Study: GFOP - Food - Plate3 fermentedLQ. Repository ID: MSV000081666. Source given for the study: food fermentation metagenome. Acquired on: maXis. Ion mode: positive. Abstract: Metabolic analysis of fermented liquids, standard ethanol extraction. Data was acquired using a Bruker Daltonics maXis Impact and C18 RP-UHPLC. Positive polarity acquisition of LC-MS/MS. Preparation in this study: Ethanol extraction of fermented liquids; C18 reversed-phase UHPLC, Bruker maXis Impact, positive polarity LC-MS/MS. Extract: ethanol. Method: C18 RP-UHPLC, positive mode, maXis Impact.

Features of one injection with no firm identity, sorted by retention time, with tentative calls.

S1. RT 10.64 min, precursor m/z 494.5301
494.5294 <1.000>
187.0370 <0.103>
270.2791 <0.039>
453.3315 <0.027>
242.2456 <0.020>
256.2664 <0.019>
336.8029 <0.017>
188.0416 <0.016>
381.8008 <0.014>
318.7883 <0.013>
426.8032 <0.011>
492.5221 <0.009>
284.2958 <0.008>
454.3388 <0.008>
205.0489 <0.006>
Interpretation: Likely inorganic or metal-containing ion. This scan alone may not settle the call.

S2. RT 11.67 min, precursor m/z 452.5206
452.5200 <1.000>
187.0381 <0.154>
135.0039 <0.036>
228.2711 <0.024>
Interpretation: Best ion formula, uncertain: C31H66N+.

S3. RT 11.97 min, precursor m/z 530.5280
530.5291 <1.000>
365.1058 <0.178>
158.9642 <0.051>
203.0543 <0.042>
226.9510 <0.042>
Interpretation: Best ion formula, uncertain: C34H69NNaO+. Another ion of the same compound would help confirm this.

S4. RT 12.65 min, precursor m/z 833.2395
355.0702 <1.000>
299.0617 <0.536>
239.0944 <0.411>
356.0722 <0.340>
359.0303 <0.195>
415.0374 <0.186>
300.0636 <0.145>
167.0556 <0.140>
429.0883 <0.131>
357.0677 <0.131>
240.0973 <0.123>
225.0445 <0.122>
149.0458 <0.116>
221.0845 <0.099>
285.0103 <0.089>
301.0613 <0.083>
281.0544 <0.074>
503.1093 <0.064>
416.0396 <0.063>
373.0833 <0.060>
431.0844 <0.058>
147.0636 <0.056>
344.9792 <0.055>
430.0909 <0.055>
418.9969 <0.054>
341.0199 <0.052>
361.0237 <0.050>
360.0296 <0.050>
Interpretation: Likely siloxane background ion.
